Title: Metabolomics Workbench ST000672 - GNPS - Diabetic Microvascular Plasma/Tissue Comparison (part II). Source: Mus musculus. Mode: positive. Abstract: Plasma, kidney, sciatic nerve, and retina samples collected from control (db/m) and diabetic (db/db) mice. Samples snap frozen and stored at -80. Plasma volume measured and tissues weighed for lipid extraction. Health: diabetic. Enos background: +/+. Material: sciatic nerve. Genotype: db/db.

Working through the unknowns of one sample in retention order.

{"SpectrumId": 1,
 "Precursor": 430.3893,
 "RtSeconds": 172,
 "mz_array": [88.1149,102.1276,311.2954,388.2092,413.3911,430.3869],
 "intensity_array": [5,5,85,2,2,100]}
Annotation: Ion formula probably C25H52NO4+. This scan alone may not settle the call.
Peak formulas, by exact mass: m/z 102.1276 C6H16N+; m/z 311.2954 C20H39O2+; m/z 430.3869 C25H52NO4+ (precursor)

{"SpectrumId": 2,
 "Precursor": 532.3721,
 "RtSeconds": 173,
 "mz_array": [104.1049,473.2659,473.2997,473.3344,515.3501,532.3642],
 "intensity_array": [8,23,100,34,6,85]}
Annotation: Ion C26H56NNaO6P+, likely [M+Na]+ of C26H56NO6P; structure open. Class: Glycerophospholipids.
Peak formulas, by exact mass: m/z 473.2997 C23H47NaO6P+ loss of C3H9N; m/z 473.3344 C24H51NaO5P+ loss of C2H5NO; m/z 515.3501 C26H53NaO6P+ loss of NH3

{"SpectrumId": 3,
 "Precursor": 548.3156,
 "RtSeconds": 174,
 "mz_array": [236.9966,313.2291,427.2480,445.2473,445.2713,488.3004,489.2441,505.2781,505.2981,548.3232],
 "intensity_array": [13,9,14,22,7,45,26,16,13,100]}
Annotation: Mass differences fit C3H9N to 489.2441. No confident formula. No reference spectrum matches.

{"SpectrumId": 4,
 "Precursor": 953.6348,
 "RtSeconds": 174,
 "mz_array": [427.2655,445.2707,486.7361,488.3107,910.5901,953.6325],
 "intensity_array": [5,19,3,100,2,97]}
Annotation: Ion formula probably C46H96N2NaO12P2+. This ion alone may not settle the call.

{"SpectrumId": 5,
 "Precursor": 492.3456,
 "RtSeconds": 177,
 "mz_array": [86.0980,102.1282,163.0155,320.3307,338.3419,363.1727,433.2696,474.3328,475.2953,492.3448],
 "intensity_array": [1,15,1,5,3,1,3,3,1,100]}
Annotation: Ranked ion formulas (unconfirmed): C25H51NO6P+ 0.67. Top candidate: [M+H]+ of C25H50NO6P. Under C25H51NO6P+: fragment formulas: 474.3328 C25H49NO5P+, 433.2696 C22H42O6P+, 338.3419 C22H44NO+, 320.3307 C22H42N+, 163.0155 C5H8O4P+, 102.1282 C6H16N+. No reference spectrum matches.

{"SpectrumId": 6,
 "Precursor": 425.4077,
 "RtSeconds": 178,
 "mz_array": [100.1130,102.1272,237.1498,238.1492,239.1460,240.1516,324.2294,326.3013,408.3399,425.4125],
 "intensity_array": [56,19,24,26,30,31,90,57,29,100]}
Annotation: Small ions: 102.1272 C6H16N+, 100.1130 C6H14N+. No confident formula. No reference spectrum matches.

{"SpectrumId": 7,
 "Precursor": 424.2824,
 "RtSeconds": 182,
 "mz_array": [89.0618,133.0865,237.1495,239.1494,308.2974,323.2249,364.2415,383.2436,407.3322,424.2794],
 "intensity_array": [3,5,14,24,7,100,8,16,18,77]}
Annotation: Small ions: 133.0865 C6H13O3+. Ranked ion formulas (unconfirmed): C27H38NO3+ 0.48. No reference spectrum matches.

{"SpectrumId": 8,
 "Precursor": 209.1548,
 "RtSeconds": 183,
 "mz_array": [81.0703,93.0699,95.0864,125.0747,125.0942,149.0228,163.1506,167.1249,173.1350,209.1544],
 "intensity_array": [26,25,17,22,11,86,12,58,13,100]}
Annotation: Mass differences fit 2 H2O to 173.1350, CH2O2 to 163.1506. Small ions: 95.0864 C7H11+, 93.0699 C7H9+, 81.0703 C6H9+. No confident formula. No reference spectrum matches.

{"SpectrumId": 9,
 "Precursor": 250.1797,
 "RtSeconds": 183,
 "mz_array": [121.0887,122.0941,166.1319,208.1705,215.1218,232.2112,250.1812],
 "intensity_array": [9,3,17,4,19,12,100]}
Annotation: Ion formula probably C15H24NO2+.

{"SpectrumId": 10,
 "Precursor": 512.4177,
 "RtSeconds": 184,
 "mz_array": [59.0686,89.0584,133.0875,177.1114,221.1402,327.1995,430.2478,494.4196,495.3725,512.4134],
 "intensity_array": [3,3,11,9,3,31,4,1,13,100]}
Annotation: Ion formula probably C26H58NO8+. This scan alone may not settle the call.

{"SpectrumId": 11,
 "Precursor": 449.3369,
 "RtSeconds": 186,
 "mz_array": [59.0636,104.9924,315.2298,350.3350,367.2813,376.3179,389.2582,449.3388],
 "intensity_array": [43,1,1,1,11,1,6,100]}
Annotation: Ion formula probably C26H45N2O4+. This ion alone may not settle the call.

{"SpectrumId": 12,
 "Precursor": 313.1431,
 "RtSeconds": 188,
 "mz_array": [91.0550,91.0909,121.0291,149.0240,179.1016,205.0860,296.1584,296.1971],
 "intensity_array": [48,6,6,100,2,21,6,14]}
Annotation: Likely Benzyl butyl phthalate, CCCCOC(=O)c1ccccc1C(=O)OCc1ccccc1 or a close isomer (C19H20O4, [M+H]+). Class: Benzene and substituted derivatives.
Chance of each structure for C19H20O4 [M+H]+: Benzyl butyl phthalate, CCCCOC(=O)c1ccccc1C(=O)OCc1ccccc1, p=44%; not listed, p=56%
Peak formulas, by exact mass: m/z 91.0550 C7H7+; m/z 121.0291 C7H5O2+; m/z 149.0240 C8H5O3+; m/z 205.0860 C12H13O3+

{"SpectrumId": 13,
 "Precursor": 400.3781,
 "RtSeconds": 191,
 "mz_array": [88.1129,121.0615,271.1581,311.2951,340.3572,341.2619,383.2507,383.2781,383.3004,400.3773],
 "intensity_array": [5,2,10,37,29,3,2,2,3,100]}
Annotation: Ion formula probably C24H50NO3+. This scan alone may not settle the call.
Peak formulas, by exact mass: m/z 88.1129 C5H14N+; m/z 311.2951 C20H39O2+ loss of C4H11NO; m/z 340.3572 C22H46NO+ loss of C2H4O2; m/z 400.3773 C24H50NO3+ (precursor)

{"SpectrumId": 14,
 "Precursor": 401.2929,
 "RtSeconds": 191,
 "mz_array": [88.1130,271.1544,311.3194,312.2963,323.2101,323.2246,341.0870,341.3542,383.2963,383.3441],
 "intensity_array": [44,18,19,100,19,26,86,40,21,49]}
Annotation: Small ions: 88.1130 C5H14N+. No confident formula. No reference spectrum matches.

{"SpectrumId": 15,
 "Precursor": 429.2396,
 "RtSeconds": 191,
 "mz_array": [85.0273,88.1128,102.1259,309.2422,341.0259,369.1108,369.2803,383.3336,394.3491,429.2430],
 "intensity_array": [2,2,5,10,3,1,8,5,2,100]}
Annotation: Ion formula probably C24H38KO4+. This ion alone may not settle the call.

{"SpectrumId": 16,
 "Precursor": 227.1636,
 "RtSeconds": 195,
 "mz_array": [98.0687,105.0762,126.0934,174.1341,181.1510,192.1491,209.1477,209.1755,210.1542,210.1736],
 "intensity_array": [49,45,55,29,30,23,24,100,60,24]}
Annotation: Ion formula probably C13H23O3+. This ion alone may not settle the call. Much of the strong signal is not assigned to this ion.

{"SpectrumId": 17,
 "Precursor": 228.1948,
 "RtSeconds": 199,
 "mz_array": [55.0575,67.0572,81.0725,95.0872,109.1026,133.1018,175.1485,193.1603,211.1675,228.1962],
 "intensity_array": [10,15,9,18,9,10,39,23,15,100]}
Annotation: The ion is C13H26NO2+. This scan alone may not settle the call.

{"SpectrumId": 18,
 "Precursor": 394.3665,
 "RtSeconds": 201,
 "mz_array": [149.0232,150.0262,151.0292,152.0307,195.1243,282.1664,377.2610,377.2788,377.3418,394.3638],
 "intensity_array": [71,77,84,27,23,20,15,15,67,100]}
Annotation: Mass differences fit NH3 to 377.3418. No confident formula. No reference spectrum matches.

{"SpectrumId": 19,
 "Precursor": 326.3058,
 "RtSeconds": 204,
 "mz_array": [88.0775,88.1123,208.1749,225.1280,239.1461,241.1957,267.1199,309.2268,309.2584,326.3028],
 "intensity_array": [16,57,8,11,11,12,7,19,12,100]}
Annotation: Small ions: 88.1123 C5H14N+. No confident formula. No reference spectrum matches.

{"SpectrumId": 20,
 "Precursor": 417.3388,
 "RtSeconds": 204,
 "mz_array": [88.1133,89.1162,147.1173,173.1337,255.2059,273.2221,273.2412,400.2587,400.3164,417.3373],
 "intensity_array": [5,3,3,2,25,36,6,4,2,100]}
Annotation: Small ions: 173.1337 C13H17+, 147.1173 C11H15+, 88.1133 C5H14N+. No confident formula. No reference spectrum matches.

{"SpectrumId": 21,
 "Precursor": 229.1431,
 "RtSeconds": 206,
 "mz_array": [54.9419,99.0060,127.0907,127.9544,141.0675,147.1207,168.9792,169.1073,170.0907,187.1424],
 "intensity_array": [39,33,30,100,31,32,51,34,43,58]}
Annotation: Ion formula probably C12H21O4+. This spectrum alone may not be enough to confirm it.

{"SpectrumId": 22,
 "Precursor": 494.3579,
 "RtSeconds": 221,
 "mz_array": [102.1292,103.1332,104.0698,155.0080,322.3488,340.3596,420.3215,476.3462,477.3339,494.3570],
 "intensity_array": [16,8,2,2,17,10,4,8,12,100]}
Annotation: Mass differences fit NH3 to 477.3339. Small ions: 104.0698 C4H10NO2+. No confident formula. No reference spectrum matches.

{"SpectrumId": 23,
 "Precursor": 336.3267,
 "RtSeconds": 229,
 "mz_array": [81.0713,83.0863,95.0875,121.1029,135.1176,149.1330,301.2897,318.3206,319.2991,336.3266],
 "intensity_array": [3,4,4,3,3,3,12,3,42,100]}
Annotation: Ion formula probably C22H42NO+.
Peak formulas, by exact mass: m/z 83.0863 C6H11+; m/z 135.1176 C10H15+; m/z 149.1330 C11H17+; m/z 301.2897 C22H37+ loss of H2O + NH3; m/z 319.2991 C22H39O+ loss of NH3; m/z 336.3266 C22H42NO+ (precursor)

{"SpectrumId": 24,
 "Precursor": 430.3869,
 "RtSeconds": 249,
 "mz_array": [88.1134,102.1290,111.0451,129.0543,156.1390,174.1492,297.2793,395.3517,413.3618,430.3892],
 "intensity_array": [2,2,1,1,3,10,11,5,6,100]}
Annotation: Ion formula probably C25H52NO4+. This scan alone may not settle the call.
Peak formulas, by exact mass: m/z 111.0451 C6H7O2+; m/z 129.0543 C6H9O3+; m/z 156.1390 C9H18NO+; m/z 174.1492 C9H20NO2+; m/z 297.2793 C19H37O2+; m/z 395.3517 C25H47O3+ loss of H2O + NH3; m/z 413.3618 C25H49O4+ loss of NH3; m/z 430.3892 C25H52NO4+ (precursor)

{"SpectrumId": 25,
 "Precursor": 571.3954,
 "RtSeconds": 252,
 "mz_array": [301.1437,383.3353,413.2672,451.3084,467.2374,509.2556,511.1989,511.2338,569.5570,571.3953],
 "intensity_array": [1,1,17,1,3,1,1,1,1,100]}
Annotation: Ion formula probably C33H56NaO6+. This ion alone may not settle the call.
Peak formulas, by exact mass: m/z 301.1437 C18H21O4+; m/z 413.2672 C24H38NaO4+; m/z 451.3084 C26H43O6+; m/z 571.3953 C33H56NaO6+ (precursor)

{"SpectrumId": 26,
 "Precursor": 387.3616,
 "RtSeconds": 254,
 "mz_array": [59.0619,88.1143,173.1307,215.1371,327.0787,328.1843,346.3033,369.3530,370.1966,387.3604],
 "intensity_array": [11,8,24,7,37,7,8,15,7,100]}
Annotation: Ion formula probably C27H47O+.

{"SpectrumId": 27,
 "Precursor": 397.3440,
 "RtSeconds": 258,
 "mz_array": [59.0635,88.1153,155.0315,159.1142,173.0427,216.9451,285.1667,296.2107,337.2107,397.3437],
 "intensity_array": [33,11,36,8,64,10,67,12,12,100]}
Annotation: No confident formula. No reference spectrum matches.

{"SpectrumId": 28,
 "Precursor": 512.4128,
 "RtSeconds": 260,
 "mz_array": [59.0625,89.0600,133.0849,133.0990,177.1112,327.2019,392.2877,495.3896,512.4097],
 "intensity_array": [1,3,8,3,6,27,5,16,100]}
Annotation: Mass differences fit NH3 to 495.3896. Small ions: 89.0600 C4H9O2+. No confident formula. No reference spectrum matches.

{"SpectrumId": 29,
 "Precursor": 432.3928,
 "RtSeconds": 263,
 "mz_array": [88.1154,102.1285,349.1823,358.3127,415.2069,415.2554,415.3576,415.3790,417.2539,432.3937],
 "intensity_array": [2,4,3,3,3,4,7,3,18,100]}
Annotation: Small ions: 102.1285 C6H16N+. No confident formula. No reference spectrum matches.

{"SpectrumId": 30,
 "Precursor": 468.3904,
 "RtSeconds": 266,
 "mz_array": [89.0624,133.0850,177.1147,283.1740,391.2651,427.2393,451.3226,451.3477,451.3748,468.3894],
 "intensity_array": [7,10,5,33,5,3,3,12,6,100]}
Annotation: The ion is C24H54NO7+. This scan alone may not settle the call.
